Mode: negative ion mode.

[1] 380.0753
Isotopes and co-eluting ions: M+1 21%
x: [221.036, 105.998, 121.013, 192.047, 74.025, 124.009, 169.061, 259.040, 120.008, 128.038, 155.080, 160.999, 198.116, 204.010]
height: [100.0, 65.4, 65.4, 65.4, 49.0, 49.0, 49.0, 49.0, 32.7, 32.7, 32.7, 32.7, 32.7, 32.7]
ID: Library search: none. Candidate ion formulas, none certain: C12H18N3O9S-, score 0.12. Low-mass fragments fit 74.025 C2H4NO2-. Commonly read as 74.025 (glycinate), though other structures fit. RT 6.2 min.

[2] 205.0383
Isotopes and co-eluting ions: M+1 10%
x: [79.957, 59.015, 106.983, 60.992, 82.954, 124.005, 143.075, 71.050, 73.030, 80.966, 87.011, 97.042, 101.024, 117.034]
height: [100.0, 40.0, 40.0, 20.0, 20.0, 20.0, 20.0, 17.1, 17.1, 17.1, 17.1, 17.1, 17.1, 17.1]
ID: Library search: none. Formula: undetermined. Low-mass fragments fit 97.042 C4H5N2O-, 73.030 C3H5O2-, 59.015 C2H3O2-. RT 6.2 min.

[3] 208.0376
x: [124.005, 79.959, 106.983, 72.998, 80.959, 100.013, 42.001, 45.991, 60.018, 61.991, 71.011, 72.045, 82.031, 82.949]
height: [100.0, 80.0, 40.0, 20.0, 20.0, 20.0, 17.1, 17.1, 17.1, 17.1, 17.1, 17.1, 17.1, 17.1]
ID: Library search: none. Formula: undetermined. Low-mass fragments fit 82.031 C4H4NO-, 72.045 C3H6NO-. RT 6.2 min.

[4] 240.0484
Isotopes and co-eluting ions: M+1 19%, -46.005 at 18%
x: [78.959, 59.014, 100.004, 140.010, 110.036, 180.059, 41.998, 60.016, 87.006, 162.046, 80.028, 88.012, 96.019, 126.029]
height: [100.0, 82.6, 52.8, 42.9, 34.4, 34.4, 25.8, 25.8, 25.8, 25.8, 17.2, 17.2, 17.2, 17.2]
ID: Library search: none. Formula: undetermined. Low-mass fragments fit 100.004 C3H2NO3-, 59.014 C2H3O2-. RT 6.2 min.

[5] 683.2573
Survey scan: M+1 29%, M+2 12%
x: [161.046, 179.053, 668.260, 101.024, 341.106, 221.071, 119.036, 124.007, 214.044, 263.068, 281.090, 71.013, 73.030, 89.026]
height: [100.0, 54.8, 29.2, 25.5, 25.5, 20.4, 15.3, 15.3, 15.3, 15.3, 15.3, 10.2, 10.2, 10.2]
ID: Tentative composition C32H43O16-. Another ion of the same compound would help confirm this. (p = 0.69). RT 6.3 min.

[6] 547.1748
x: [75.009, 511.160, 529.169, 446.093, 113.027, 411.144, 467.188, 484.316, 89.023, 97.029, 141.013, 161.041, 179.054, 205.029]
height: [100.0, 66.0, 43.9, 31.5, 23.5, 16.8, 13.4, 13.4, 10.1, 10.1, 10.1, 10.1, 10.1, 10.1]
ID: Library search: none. Candidate ion formulas, none certain: C26H31N2O9S-, score 0.08. Mass differences fit H2O to 529.169, 2 H2O to 511.160. Low-mass fragments fit 113.027 C5H5O3-, 75.009 C2H3O3-. Commonly read as 113.027 (hexuronic acid or hexose fragment), though other structures fit. RT 6.3 min.

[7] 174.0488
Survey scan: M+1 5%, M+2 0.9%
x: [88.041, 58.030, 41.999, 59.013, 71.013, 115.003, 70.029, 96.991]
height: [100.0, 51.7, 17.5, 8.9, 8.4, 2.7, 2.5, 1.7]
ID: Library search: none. Formula: undetermined. RT 6.3 min.

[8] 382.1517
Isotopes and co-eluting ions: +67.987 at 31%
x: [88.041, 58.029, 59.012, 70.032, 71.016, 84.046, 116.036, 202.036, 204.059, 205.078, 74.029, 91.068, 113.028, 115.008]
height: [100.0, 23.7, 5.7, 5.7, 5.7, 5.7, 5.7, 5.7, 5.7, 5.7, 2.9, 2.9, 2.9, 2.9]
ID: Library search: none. Formula: undetermined. Low-mass fragments fit 116.036 C4H6NO3-, 88.041 C3H6NO2-, 58.029 C2H4NO-. RT 6.3 min.

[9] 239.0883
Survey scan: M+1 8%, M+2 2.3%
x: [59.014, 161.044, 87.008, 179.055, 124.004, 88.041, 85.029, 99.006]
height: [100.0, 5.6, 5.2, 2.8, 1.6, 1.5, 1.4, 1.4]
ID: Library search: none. Formula: undetermined. Low-mass fragments fit 59.014 C2H3O2-. RT 6.3 min.

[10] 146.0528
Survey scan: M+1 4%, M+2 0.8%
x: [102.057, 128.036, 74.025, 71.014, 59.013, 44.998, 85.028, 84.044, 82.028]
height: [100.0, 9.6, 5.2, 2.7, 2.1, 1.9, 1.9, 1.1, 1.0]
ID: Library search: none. Formula: undetermined. RT 6.3 min.

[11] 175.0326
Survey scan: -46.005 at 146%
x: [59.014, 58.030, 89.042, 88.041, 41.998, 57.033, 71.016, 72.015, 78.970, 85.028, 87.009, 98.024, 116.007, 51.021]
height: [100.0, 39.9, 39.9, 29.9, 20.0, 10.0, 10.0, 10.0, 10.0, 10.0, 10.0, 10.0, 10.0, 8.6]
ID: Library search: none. Formula: undetermined. RT 6.3 min.

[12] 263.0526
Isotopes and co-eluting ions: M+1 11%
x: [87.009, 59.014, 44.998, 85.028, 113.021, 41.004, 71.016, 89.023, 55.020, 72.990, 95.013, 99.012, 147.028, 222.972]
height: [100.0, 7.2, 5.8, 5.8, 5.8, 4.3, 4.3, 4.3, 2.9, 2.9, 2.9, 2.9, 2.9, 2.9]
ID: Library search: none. Formula: undetermined. Low-mass fragments fit 87.009 C3H3O3-, 59.014 C2H3O2-. RT 6.3 min.

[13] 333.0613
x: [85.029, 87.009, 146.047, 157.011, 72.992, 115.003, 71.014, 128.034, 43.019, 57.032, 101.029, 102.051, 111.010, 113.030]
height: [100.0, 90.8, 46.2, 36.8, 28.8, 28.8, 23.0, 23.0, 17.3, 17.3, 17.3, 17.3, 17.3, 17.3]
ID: Peaks explained: 87.009 C3H3O3-, 85.029 C4H5O2-. Tentative composition C16H13O8-. (p = 0.81). RT 6.3 min.

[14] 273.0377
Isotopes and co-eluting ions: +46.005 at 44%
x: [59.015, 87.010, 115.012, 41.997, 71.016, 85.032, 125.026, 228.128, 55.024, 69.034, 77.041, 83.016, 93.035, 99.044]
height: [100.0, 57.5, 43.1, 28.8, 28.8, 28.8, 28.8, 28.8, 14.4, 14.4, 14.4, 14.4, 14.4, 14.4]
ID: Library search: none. Formula: undetermined. Low-mass fragments fit 87.010 C3H3O3-, 85.032 C4H5O2-, 83.016 C4H3O2-, 59.015 C2H3O2-. RT 6.3 min.

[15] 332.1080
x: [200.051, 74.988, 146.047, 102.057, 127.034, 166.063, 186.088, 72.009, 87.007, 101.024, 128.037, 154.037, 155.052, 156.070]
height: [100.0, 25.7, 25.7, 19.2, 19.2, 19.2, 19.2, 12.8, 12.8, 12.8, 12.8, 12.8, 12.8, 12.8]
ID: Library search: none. Formula: undetermined. Low-mass fragments fit 102.057 C4H8NO2-, 72.009 C2H2NO2-. RT 6.3 min.

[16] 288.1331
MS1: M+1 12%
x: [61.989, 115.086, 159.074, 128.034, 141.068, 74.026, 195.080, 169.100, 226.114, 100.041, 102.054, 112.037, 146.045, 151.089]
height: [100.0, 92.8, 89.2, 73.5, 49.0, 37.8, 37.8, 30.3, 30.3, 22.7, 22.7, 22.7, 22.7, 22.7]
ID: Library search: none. Formula: undetermined. Low-mass fragments fit 74.026 C2H4NO2-. Commonly read as 74.026 (glycinate), though other structures fit. RT 6.3 min.

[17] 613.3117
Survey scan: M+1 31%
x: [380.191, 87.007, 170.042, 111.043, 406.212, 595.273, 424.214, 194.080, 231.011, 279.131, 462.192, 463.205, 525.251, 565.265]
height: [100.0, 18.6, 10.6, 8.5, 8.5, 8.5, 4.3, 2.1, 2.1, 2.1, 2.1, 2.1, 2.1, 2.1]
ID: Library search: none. Candidate ion formulas, none certain: C35H44F3N2O2S-, score 0.27. RT 6.3 min.

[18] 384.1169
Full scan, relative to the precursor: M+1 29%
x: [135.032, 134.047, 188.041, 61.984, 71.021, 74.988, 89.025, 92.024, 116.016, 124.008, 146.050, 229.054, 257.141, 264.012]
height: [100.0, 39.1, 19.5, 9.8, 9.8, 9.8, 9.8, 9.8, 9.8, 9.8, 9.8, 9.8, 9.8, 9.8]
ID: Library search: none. Candidate ion formulas, none certain: C12H23N3O9P-, score 0.13. Low-mass fragments fit 89.025 C3H5O3-. RT 6.4 min.

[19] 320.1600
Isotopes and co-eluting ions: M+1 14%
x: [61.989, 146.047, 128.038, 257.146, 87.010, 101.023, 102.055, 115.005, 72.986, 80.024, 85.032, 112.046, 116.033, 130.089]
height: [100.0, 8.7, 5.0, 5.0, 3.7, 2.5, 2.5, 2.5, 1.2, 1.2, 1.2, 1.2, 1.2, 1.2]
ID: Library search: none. Candidate ion formulas, none certain: C16H22N3O4-, score 0.72. Assuming C16H22N3O4-: main product ions: 146.047 C5H8NO4-, 128.038 C5H6NO3-. RT 6.4 min.

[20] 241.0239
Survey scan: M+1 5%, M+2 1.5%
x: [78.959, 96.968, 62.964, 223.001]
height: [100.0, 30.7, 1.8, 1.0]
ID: Reads as inorganic or metal-containing ion. (p = 0.80). RT 6.4 min.

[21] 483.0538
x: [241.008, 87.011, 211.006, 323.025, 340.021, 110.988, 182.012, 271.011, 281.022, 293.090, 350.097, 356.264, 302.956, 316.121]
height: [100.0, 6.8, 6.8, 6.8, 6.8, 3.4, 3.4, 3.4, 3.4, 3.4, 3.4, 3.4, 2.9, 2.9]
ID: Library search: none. Candidate ion formulas, none certain: C15H21N2O12P2-, score 0.21. The spectrum may be mixed. RT 6.4 min.

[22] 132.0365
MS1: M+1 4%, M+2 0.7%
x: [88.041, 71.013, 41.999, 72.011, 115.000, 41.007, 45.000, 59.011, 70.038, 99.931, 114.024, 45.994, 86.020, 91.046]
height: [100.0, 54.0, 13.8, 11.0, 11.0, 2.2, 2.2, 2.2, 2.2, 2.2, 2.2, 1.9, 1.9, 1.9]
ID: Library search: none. Formula: undetermined. RT 6.4 min.

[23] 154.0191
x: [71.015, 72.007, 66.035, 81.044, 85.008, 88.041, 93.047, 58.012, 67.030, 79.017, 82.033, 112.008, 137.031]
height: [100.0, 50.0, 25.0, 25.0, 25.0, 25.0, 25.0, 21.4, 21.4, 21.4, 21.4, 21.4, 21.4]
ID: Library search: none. Formula: undetermined. Low-mass fragments fit 88.041 C3H6NO2-, 67.030 C3H3N2-. RT 6.4 min.

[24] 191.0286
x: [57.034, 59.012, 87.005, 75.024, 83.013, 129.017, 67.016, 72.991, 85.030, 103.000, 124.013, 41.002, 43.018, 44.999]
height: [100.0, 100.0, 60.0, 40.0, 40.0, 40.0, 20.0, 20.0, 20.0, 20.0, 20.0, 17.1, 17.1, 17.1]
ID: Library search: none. Formula: undetermined. RT 6.4 min.

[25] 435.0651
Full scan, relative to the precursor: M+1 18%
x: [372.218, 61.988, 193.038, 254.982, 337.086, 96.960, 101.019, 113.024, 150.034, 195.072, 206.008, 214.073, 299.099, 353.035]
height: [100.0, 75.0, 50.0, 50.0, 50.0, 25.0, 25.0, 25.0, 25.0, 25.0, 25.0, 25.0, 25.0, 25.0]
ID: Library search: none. Formula: undetermined. RT 6.5 min.

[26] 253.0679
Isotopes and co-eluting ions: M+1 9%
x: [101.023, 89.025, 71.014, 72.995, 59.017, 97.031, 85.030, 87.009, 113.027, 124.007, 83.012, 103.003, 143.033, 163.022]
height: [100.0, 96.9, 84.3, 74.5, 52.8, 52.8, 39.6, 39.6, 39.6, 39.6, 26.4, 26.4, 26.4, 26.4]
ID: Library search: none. Formula: undetermined. Low-mass fragments fit 89.025 C3H5O3-, 87.009 C3H3O3-, 85.030 C4H5O2-, 72.995 C2HO3-, 71.014 C3H3O2-. Commonly read as 89.025 (lactate), though other structures fit. RT 6.5 min.

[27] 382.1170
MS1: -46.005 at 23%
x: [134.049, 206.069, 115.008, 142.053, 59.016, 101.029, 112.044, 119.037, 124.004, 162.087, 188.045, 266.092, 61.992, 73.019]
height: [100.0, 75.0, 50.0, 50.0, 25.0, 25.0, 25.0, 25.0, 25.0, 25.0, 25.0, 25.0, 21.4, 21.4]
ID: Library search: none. Formula: undetermined. Low-mass fragments fit 59.016 C2H3O2-. RT 6.5 min.

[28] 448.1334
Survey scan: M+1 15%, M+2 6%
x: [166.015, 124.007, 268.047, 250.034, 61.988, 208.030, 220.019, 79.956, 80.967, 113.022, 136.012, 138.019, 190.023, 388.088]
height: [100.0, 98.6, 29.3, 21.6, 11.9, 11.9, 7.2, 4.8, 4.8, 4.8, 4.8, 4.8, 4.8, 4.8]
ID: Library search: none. Candidate ion formulas, none certain: C17H26N3O9S-, score 0.10. RT 6.5 min.

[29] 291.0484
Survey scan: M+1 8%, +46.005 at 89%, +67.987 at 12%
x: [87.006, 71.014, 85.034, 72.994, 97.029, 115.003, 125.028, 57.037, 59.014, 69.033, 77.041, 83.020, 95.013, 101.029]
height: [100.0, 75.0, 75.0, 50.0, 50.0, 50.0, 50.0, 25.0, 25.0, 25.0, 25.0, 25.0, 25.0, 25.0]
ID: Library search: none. Formula: undetermined. Low-mass fragments fit 115.003 C4H3O4-, 72.994 C2HO3-, 71.014 C3H3O2-, 59.014 C2H3O2-, 57.037 C3H5O-. RT 6.6 min.

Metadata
Sample origin: Haliotis discus hannai
Acquired on: ABI Sciex 5600 TripleTOF
Study design: Juvenile Pacific abalone were acclimated at 10 °C or 30 °C for 62 days, then exposed to acute 31 °C heat stress. Hepatopancreas metabolomes were compared before and after heat exposure to study metabolic adaptation to heat.
Material: hepatopancreas
Method: negative ion mode, HILIC
Treatment: 31 °C acute heat for 3 hours
Acclimation: 30 °C for 62 days
Run details: heat exposure: group H exposure to 31°C for 3hours
Data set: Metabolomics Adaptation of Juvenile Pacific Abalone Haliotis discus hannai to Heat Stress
